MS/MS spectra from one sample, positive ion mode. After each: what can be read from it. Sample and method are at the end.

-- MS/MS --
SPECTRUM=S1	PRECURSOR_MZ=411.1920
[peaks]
393.218, 43
279.225, 56
271.169, 53 [C18H23O2+]
265.154, 54 [C14H21N2O3+]
261.191, 46
248.123, 52
235.144, 54 [C13H19N2O2+]
218.116, 93
197.115, 63
187.079, 37
180.111, 39
179.094, 49
178.062, 83
177.055, 999 [C10H9O3+]
174.087, 45
167.150, 42
159.078, 40
155.111, 42
147.081, 53 [C10H11O+]
147.044, 430 [C9H7O2+]
146.109, 37
145.027, 556
Ion formula probably C23H27N2O5+. Confidence 0.68. tR 244 s.
Possible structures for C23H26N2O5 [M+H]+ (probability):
COc1cc(C=CC(=O)NCCCCNC(=O)C=Cc2ccc(O)cc2)ccc1O, p=40%
none of these, p=60%

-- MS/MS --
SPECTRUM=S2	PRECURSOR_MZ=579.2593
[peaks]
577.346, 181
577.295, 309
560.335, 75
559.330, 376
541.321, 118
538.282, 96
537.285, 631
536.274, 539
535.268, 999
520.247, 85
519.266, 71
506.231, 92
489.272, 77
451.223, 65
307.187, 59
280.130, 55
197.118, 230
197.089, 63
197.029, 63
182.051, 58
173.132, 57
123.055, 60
Ion formula probably C34H35N4O5+. Some main peaks are unassigned, so the spectrum may be mixed. tR 450 s.

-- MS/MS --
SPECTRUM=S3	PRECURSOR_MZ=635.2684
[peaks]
617.261, 68 [C33H37N4O8+]
591.288, 137
525.139, 61
477.191, 59 [C28H29O7+]
465.215, 51 [C30H29N2O3+]
451.206, 149 [C22H31N2O8+]
450.203, 274
418.704, 62
321.143, 294 [C16H21N2O5+]
306.150, 112
305.148, 999 [C16H21N2O4+]
303.137, 273 [C21H19O2+]
287.140, 155 [C16H19N2O3+]
259.052, 73 [C4H11N4O9+]
252.025, 59 [C9H6N3O6+]
243.111, 60
211.134, 55 [C12H19O3+]
166.081, 70 [C4H12N3O4+]
148.074, 177 [C7H8N4+•]
141.074, 79
140.070, 231 [C7H10NO2+]
110.075, 66
C33H39N4O9+; most likely C33H38N4O9 as [M+H]+. No structure assigned. This scan alone may not settle the call. Confidence 0.84. tR 224 s.

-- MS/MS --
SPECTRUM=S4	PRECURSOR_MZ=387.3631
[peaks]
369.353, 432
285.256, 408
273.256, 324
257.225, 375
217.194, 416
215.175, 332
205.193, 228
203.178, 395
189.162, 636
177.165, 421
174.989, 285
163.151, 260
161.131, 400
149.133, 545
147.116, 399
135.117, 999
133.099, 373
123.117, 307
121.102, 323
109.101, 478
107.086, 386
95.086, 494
Ion formula C27H47O+; adduct and structure open. tR 498 s.

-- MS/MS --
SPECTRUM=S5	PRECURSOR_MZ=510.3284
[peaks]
449.153, 84
404.097, 82
378.209, 114
363.152, 101
333.094, 84
330.183, 95
295.152, 159 [C14H21N3O4+•]
277.175, 90 [C12H25N2O5+]
230.113, 86 [C9H16N3O4+]
227.172, 172
223.107, 85
214.124, 83
213.122, 999 [C8H15N5O2+•]
201.087, 94 [C8H13N2O4+]
199.179, 356
183.149, 113 [C10H19N2O+]
169.099, 93
167.059, 97
156.073, 157
149.132, 90 [C11H17+]
149.063, 83
128.088, 81
Ion formula probably C25H44N5O6+. Confidence 0.57. tR 180 s.
Possible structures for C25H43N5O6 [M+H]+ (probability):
CC(C)CC(N)C(=O)NC(CC(C)C)C(=O)NC(C)C(=O)N1CCCC1C(=O)N1CCCC1C(=O)O (in silico), p=6%
CC(C)CC(N)C(=O)NC(C)C(=O)NC(CC(C)C)C(=O)N1CCCC1C(=O)N1CCCC1C(=O)O, p=5%
none of these, p=89%

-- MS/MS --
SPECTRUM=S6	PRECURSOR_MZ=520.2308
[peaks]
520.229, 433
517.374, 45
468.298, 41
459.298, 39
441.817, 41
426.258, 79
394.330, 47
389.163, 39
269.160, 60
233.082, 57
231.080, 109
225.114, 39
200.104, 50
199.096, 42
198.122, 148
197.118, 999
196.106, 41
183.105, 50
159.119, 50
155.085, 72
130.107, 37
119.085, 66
Low-mass fragments fit 155.085 C12H11+, 119.085 C9H11+. tR 349 s.

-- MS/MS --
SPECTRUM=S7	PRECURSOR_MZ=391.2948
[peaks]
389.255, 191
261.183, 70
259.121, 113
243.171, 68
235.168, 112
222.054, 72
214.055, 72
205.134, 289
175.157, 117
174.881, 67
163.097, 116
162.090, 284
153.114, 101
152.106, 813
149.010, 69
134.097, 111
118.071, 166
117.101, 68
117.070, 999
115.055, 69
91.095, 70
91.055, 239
Ion formula probably C23H39N2O3+. tR 380 s.

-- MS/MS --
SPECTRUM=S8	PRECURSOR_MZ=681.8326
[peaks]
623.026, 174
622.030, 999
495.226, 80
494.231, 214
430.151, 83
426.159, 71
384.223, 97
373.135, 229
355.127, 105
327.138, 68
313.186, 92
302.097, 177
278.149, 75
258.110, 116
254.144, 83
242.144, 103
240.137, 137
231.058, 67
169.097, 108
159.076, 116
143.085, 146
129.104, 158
Low-mass fragments fit 169.097 C8H13N2O2+, 159.076 C6H11N2O3+, 143.085 C11H11+. tR 198 s.

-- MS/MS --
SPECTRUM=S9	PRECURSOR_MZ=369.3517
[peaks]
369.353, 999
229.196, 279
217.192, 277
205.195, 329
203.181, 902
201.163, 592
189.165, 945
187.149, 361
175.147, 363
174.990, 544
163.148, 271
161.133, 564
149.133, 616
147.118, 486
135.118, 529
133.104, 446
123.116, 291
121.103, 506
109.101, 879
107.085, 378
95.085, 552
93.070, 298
Ion formula C27H45+; adduct and structure open. This scan alone may not settle the call. tR 494 s.

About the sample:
Organism or sample type: Mus musculus
Instrument: impact
Health: healthy
Material: caecum tissue
Extract: methanol-water (1:1)
Method: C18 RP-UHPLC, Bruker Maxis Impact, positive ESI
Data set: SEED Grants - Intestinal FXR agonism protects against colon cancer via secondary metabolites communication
